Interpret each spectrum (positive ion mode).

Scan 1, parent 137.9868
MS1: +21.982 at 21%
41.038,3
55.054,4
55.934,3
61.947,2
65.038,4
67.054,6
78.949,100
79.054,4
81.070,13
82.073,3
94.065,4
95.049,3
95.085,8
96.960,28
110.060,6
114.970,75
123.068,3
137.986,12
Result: Unknown. Retention 1.5 min. Energy setting: 35.

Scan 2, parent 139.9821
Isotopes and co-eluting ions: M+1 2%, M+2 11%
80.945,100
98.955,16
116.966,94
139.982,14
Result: Likely inorganic or metal-containing ion. Retention 1.6 min. Energy setting: 35.

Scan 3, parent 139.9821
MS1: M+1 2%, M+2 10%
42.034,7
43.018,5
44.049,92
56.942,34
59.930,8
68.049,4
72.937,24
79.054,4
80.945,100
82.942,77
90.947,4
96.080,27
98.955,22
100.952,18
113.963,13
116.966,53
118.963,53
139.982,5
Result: Likely inorganic or metal-containing ion. Retention 1.4 min. Energy setting: 35.

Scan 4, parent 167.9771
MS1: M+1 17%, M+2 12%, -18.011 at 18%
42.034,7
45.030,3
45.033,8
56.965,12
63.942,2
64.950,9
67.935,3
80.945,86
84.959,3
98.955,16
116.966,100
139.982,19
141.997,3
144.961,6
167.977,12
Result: Likely inorganic or metal-containing ion. Retention 1.6 min. Energy setting: 35.

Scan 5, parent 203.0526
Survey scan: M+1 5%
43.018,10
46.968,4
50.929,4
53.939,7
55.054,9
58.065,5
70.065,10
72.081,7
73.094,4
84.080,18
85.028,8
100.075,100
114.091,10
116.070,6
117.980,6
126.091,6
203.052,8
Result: Small ions: 43.018 C2H3O+. Retention 1.4 min. Energy setting: 35.

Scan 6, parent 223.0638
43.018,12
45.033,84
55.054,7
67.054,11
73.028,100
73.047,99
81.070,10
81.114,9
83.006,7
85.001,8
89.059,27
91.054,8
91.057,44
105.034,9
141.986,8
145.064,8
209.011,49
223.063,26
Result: Likely metal adduct ion. A better scan would help confirm this. Retention 1.5 min. Energy setting: 35.

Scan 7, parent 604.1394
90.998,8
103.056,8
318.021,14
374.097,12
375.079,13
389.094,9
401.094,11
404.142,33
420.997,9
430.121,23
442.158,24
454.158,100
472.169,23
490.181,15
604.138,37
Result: Likely multiply charged ion. Another ion of the same compound would help confirm this. Retention 1.5 min. Energy setting: 35.

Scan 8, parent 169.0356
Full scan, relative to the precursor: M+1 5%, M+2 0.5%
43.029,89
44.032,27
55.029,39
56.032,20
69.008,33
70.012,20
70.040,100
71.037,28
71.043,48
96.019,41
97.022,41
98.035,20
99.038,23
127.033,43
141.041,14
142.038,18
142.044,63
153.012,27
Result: Tentatively Uric acid, O=c1[nH]c(=O)c2[nH]c(O)nc2[nH]1 (C5H4N4O3, [M+H]+). Retention 1.5 min. Energy setting: 35.
Fragment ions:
- 55.029: C2H3N2+ (C3H2N2O3 lost)
- 69.008: C2HN2O+ (C3H4N2O2 lost)
- 96.019: C3H2N3O+ (C2H3NO2 lost)
- 98.035: C3H4N3O+ (C2HNO2 lost)
- 141.041: C4H5N4O2+ (CO lost)
Ranked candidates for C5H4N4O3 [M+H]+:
- Uric acid, O=c1[nH]c(=O)c2[nH]c(O)nc2[nH]1 (0.54)
- 2,4-dihydro-1H-pyrazolo[4,3-d]pyrimidine-3,5,7-trione, O=c1[nH]c(=O)c2[nH][nH]c(=O)c2[nH]1 (0.08)
- not listed (0.38)

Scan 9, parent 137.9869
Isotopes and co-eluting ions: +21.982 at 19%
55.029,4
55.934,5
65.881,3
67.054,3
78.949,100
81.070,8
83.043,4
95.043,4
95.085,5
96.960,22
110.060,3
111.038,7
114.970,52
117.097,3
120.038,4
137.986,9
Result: Likely inorganic or metal-containing ion. A better scan would help confirm this. Retention 1.6 min. Energy setting: 35.

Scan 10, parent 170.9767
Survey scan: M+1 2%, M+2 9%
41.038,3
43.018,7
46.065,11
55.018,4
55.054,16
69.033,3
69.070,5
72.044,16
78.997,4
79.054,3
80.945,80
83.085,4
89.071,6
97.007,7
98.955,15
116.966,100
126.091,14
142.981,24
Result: Neutral losses: CO to 142.981. Retention 1.6 min. Energy setting: 35.

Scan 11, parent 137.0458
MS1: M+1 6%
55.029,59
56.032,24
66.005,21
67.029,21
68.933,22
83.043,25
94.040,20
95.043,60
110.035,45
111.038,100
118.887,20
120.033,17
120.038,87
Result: Ion formula C5H5N4O+; adduct and structure open. Much of the strong signal is not assigned to this ion. Retention 1.5 min. Energy setting: 35.

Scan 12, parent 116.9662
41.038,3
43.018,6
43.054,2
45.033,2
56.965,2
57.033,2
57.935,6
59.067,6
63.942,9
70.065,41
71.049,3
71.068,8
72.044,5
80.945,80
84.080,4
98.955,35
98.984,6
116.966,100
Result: Likely inorganic or metal-containing ion. Retention 1.5 min. Energy setting: 35.

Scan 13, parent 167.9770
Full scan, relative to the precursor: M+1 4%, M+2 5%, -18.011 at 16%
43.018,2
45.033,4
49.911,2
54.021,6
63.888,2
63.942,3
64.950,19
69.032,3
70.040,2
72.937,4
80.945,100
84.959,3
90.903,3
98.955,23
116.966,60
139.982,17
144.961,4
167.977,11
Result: Likely inorganic or metal-containing ion. Retention 1.5 min. Energy setting: 35.

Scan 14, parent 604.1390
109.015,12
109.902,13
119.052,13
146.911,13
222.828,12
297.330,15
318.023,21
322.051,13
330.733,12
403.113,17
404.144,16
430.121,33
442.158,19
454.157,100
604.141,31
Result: Likely multiply charged ion. Another ion of the same compound would help confirm this. Retention 1.6 min. Energy setting: 35.

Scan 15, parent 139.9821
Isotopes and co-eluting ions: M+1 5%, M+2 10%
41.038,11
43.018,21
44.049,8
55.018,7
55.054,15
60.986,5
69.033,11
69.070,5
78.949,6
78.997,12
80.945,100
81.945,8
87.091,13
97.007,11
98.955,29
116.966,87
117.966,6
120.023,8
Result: Likely inorganic or metal-containing ion. A better scan would help confirm this. Retention 1.5 min. Energy setting: 35.

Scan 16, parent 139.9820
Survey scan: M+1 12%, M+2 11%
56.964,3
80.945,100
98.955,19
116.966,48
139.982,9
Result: Likely inorganic or metal-containing ion. Retention 1.5 min. Energy setting: 35.

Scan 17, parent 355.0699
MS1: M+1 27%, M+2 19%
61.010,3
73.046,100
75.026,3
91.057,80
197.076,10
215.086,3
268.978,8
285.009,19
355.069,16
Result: Likely siloxane background ion. Retention 1.5 min. Energy setting: 35.

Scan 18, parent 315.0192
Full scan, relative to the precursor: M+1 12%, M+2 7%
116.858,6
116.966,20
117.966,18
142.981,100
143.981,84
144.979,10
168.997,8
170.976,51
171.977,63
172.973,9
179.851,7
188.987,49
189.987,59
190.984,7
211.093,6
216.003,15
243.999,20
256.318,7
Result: Likely inorganic or metal-containing ion. Retention 1.5 min. Energy setting: 35.

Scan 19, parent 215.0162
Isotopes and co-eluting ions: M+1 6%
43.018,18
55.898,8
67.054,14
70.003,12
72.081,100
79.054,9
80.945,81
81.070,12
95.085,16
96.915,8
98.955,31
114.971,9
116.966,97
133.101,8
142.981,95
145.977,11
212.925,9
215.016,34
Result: Ion formula C6H8NaO7+; adduct and structure open. Another ion of the same compound would help confirm this. Much of the strong signal is not assigned to this ion. Retention 1.6 min. Energy setting: 35.

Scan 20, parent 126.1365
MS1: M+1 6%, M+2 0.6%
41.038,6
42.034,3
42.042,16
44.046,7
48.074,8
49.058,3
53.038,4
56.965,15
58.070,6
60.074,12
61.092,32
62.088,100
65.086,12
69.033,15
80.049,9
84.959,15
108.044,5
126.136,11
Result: No annotation. Retention 1.6 min. Energy setting: 35.

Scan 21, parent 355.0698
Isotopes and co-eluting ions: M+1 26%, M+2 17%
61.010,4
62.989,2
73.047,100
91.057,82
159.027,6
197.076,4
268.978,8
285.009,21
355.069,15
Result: Likely siloxane background ion. Retention 1.6 min. Energy setting: 35.

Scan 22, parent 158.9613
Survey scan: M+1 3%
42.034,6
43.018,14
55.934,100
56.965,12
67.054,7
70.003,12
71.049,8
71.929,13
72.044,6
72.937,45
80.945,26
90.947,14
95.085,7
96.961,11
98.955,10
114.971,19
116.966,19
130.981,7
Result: Likely inorganic or metal-containing ion. Retention 1.6 min. Energy setting: 35.

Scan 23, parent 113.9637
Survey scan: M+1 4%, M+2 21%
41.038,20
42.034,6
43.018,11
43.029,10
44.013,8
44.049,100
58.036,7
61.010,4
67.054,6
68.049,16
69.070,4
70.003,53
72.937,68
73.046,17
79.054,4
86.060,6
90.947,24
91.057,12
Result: No annotation. Retention 1.6 min. Energy setting: 35.

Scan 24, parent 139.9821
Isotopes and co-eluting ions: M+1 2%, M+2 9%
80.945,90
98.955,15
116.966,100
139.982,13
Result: Likely inorganic or metal-containing ion. Retention 1.5 min. Energy setting: 35.

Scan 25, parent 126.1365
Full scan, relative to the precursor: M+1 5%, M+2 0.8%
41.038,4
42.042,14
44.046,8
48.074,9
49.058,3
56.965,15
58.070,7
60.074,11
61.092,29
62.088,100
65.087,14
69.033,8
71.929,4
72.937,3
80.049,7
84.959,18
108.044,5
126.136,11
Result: Unknown. Retention 1.5 min. Energy setting: 35.

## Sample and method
Sample origin: Homo sapiens
Mass spectrometer: Thermo Orbitrap Fusion Lumos Tribrid
Study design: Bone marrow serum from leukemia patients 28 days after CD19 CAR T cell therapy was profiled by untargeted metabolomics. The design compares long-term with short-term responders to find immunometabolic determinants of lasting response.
Time: day 28 after CAR T infusion
Treatment: CD19 CAR T cell therapy
Method: reversed-phase positive
Material: bone marrow serum
Clinical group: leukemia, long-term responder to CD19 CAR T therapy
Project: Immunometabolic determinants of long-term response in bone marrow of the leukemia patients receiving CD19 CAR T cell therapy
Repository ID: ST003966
